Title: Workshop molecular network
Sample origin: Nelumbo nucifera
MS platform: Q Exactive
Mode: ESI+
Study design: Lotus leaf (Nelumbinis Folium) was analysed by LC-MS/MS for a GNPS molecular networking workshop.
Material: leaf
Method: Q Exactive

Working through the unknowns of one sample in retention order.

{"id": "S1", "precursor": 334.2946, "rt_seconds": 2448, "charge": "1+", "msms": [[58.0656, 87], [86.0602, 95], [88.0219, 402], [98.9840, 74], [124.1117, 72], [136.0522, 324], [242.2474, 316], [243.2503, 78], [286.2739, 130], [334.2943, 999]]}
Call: By mass alone: 124.1117 C8H14N+, 86.0602 C4H8NO+, 58.0656 C3H8N+. Formula: undetermined. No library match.

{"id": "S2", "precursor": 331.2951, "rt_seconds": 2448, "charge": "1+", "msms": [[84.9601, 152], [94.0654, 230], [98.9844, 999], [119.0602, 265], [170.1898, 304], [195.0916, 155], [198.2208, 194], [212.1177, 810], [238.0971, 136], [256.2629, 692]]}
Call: Tentative composition C18H39N2O3+. This ion alone may not settle the call. Some main peaks are unassigned, so the spectrum may be mixed.

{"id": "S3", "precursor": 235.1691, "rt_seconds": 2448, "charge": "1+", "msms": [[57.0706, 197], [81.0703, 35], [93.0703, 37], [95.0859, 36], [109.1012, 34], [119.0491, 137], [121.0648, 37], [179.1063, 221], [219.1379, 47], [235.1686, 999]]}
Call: Ion C15H23O2+, likely [M+H]+ of C15H22O2; structure open.
Chance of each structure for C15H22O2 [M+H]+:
- Petasol, C=C(C)C1CC2(C)C(=CC1=O)CCC(O)C2C (0.31)
- other (0.69)
Peaks:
- m/z 235.1686 C15H23O2+ precursor
- m/z 219.1379 C14H19O2+ (loss of CH4)
- m/z 179.1063 C11H15O2+ (loss of C4H8)
- m/z 121.0648 C8H9O+
- m/z 119.0491 C8H7O+
- m/z 109.1012 C8H13+
- m/z 95.0859 C7H11+
- m/z 93.0703 C7H9+
- m/z 81.0703 C6H9+
- m/z 57.0706 C4H9+

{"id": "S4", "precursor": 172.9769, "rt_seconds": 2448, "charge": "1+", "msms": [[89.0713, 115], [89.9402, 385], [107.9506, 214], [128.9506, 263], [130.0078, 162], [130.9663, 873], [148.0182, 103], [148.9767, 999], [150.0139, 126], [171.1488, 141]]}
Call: Reads as inorganic or metal-containing ion.

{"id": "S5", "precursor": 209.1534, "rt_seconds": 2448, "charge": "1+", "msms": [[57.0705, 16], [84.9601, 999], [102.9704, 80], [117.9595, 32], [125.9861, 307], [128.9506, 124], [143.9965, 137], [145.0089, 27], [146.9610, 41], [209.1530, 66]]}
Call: Tentative composition C13H21O2+. This spectrum alone may not be enough to confirm it. Some main peaks are unassigned, so the spectrum may be mixed.

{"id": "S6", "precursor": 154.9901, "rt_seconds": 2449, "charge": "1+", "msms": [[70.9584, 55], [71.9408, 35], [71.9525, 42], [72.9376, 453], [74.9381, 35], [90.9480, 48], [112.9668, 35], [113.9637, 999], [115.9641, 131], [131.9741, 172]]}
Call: Reads as inorganic or metal-containing ion.

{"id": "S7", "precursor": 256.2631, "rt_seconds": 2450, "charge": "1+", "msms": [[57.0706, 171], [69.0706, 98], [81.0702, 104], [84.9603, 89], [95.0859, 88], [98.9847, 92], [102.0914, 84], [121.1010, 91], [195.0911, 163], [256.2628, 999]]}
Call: Tentative composition C16H34NO+.
Peaks:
- m/z 256.2628 C16H34NO+ precursor
- m/z 121.1010 C9H13+
- m/z 102.0914 C5H12NO+
- m/z 95.0859 C7H11+
- m/z 81.0702 C6H9+
- m/z 69.0706 C5H9+
- m/z 57.0706 C4H9+

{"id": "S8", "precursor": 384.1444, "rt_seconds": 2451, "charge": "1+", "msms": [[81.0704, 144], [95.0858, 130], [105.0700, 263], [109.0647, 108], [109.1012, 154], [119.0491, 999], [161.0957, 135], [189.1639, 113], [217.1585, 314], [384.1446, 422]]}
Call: Tentative formulas, best first: C21H22NO6+, score 0.88. If right, neutral C21H21NO6, [M+H]+. Under C21H22NO6+: fragments: 161.0957 C11H13O+, 119.0491 C8H7O+, 109.1012 C8H13+, 109.0647 C7H9O+, 105.0700 C8H9+, 95.0858 C7H11+, 81.0704 C6H9+. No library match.

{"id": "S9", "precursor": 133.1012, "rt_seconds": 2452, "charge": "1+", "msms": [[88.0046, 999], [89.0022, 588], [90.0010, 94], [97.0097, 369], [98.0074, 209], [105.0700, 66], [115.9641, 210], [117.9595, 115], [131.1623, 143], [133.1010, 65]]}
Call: Tentative composition C10H13+. Possibly formed in the source. Some main peaks are unassigned, so the spectrum may be mixed.

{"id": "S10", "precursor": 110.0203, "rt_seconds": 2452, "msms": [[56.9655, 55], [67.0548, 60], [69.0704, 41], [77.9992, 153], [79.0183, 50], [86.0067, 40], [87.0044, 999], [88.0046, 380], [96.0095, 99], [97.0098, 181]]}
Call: Reads as magnesium adduct ion (MgC2H4N3O+). A better scan would help confirm this.

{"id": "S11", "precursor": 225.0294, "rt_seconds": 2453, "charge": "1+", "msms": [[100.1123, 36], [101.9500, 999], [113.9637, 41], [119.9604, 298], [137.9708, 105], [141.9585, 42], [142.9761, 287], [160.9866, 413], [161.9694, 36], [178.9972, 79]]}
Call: Reads as inorganic or metal-containing ion.

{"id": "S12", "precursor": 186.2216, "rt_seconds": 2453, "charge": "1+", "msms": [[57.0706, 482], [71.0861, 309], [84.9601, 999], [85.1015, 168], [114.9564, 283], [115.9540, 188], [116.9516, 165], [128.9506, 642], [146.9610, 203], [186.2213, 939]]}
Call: Reads as inorganic or metal-containing ion.

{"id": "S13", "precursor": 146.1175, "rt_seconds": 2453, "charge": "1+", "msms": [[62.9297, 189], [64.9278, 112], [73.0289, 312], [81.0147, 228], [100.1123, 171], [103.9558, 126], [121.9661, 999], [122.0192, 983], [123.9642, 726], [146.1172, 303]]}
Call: Tentative composition C7H16NO2+. Some main peaks are unassigned, so the spectrum may be mixed.

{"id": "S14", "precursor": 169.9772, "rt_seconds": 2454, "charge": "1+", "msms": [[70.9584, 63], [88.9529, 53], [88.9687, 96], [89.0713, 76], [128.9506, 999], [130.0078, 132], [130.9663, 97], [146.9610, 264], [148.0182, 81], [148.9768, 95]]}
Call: Reads as inorganic or metal-containing ion.

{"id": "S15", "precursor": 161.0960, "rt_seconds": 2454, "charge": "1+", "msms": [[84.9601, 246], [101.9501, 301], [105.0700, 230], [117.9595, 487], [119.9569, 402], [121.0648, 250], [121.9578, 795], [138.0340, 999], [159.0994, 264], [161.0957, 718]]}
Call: Tentative composition C11H13O+. Possibly formed in the source. Some main peaks are unassigned, so the spectrum may be mixed.

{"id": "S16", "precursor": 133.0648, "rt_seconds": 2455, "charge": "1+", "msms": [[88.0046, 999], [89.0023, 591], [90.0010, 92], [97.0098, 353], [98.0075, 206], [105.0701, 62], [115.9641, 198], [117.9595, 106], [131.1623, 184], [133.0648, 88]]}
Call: Tentative composition C9H9O+. This spectrum alone may not be enough to confirm it. Some main peaks are unassigned, so the spectrum may be mixed.

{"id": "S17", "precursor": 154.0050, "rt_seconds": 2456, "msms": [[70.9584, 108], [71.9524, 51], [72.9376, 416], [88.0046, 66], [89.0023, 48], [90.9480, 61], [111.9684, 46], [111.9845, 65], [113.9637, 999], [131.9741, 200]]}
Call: Reads as inorganic or metal-containing ion.

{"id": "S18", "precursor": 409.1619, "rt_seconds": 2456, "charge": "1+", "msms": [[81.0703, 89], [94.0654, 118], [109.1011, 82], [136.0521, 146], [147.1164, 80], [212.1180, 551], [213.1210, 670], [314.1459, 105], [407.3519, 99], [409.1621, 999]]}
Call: By mass alone: 109.1011 C8H13+, 94.0654 C6H8N+, 81.0703 C6H9+. Formula: undetermined. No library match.

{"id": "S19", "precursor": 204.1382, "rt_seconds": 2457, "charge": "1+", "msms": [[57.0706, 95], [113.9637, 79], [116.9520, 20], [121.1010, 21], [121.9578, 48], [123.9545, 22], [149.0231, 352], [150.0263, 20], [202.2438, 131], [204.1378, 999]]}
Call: Tentative composition C13H18NO+.

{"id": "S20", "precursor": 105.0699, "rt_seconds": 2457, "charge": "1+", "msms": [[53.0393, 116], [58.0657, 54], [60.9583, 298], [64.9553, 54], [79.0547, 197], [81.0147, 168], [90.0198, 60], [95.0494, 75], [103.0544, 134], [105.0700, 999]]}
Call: Composition C8H9+; not identified further.

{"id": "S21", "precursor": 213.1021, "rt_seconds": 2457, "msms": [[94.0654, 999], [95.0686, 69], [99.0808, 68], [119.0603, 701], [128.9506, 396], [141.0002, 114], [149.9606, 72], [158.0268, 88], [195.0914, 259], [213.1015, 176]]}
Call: Likely 1,3-Diphenylurea, O=C(Nc1ccccc1)Nc1ccccc1 (C13H12N2O, [M+H]+).
Chance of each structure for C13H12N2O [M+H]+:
- 1,3-Diphenylurea, O=C(Nc1ccccc1)Nc1ccccc1 (0.73)
- other (0.27)
Peaks:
- m/z 213.1015 C13H13N2O+ precursor
- m/z 195.0914 C13H11N2+ (loss of H2O)
- m/z 119.0603 C7H7N2+ (loss of C6H6O)
- m/z 94.0654 C6H8N+

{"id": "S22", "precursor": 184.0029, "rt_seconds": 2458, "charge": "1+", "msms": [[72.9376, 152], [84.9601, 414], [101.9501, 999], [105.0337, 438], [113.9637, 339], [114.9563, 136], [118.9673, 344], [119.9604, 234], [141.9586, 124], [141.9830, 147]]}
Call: Reads as inorganic or metal-containing ion.

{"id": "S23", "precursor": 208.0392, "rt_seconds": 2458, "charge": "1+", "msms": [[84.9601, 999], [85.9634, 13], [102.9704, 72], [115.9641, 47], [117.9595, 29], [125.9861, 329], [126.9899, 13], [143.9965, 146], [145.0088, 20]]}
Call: Reads as calcium adduct ion (CaC7H10N3O2+).

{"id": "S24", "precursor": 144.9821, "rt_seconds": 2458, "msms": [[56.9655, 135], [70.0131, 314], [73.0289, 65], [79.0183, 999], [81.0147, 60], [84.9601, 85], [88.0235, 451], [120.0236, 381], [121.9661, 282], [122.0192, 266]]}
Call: Formula: undetermined. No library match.

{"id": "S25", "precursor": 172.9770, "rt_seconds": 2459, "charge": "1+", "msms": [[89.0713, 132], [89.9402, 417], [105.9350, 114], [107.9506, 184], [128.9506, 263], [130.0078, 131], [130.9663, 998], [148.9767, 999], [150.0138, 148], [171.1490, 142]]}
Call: Reads as inorganic or metal-containing ion.

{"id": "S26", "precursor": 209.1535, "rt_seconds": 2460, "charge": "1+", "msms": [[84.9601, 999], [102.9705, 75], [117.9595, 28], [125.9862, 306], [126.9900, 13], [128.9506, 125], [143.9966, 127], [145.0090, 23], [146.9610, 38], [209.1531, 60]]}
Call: Tentative composition C13H21O2+. This spectrum alone may not be enough to confirm it. Some main peaks are unassigned, so the spectrum may be mixed.

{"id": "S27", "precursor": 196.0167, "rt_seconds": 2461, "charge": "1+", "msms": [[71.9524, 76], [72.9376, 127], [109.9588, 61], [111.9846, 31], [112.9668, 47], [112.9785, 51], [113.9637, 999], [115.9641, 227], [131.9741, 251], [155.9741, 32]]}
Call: Reads as inorganic or metal-containing ion.

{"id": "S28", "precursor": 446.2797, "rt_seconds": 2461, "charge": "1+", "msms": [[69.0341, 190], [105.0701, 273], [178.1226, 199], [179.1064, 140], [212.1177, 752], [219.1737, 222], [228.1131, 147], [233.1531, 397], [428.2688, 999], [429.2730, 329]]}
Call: Precursor loses H2O to 428.2688. By mass alone: 105.0701 C8H9+, 69.0341 C4H5O+. Formula: undetermined. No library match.

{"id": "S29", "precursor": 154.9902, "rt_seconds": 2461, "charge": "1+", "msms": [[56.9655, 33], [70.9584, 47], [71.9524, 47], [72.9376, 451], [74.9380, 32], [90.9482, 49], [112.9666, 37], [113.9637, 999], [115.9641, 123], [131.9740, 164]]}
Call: Reads as inorganic or metal-containing ion.

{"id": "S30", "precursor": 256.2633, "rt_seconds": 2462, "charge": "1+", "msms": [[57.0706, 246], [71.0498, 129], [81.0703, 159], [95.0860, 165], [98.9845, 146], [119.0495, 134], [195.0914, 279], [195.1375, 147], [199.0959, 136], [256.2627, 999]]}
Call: Tentative composition C16H34NO+.
Peaks:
- m/z 256.2627 C16H34NO+ precursor
- m/z 95.0860 C7H11+
- m/z 81.0703 C6H9+
- m/z 71.0498 C4H7O+
- m/z 57.0706 C4H9+

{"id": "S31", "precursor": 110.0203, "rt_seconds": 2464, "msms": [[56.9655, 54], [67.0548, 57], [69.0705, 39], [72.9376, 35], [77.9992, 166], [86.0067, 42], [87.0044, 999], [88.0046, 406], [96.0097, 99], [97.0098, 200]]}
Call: Reads as magnesium adduct ion (MgC2H4N3O+).

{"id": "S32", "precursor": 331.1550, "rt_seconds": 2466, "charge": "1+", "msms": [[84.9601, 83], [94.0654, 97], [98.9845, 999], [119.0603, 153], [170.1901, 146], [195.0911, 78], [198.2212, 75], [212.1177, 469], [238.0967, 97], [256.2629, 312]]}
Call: By mass alone: 119.0603 C7H7N2+, 94.0654 C6H8N+. Formula: undetermined. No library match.

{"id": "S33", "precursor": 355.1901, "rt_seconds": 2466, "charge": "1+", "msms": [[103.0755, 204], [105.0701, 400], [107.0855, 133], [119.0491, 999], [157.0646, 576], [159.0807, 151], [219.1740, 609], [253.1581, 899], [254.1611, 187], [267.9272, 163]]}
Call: Ion C22H27O4+, likely [M+H]+ of C22H26O4; structure open. Class: Steroids and steroid derivatives.
Chance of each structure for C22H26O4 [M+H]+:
- CC(=O)Oc1ccc2c(c1)C=CC1C2CCC2(C)C(OC(C)=O)CCC12 (in silico) (0.11)
- other (0.89)
Peaks:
- m/z 253.1581 C18H21O+
- m/z 219.1740 C15H23O+
- m/z 159.0807 C11H11O+
- m/z 157.0646 C11H9O+
- m/z 119.0491 C8H7O+
- m/z 107.0855 C8H11+
- m/z 105.0701 C8H9+
- m/z 103.0755 C5H11O2+

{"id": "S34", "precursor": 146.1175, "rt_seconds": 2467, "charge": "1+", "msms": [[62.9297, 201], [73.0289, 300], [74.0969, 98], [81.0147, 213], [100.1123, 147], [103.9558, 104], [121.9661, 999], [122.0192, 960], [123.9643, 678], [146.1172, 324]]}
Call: Tentative composition C7H16NO2+. Some main peaks are unassigned, so the spectrum may be mixed.
